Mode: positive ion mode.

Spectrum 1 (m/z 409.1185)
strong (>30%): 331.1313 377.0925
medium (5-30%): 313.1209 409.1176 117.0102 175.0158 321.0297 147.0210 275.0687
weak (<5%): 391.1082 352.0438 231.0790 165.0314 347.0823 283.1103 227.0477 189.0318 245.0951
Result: Likely metal adduct ion. (p = 0.80). Retention 4.3 min.

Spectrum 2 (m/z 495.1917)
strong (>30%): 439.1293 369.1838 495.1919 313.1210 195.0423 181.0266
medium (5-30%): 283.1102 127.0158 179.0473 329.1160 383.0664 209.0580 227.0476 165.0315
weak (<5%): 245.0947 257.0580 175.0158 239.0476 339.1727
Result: Neutral losses: C4H8 to 439.1293. Formula candidates: C21H37O9P2+ (score 0.83, explains 100%). Top candidate: [M+H]+ of C21H36O9P2. Under C21H37O9P2+: fragments: 439.1293 C17H29O9P2+, 383.0664 C13H21O9P2+, 369.1838 C19H30O5P+, 329.1160 C15H22O6P+, 313.1210 C15H22O5P+, 283.1102 C14H20O4P+, 245.0947 C11H18O4P+, 227.0476 C10H12O4P+, 209.0580 C7H14O5P+, 195.0423 C6H12O5P+, 181.0266 C5H10O5P+, 179.0473 C6H12O4P+, 165.0315 C5H10O4P+, 127.0158 C2H8O4P+. Retention 4.3 min.

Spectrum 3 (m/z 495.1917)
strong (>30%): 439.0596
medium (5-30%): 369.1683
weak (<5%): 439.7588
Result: Best ion formula, uncertain: C25H28ClN6O3+. Much of the strong signal is not assigned to this ion. Retention 4.3 min.

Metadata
Species: Homo sapiens
Acquired on: LTQ Velos ETD
Preparation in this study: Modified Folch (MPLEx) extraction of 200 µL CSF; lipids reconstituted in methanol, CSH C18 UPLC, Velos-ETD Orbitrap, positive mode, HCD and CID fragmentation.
Material: cerebrospinal fluid
Clinical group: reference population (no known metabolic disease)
Method: lipidomics LC-MS/MS positive mode
Title: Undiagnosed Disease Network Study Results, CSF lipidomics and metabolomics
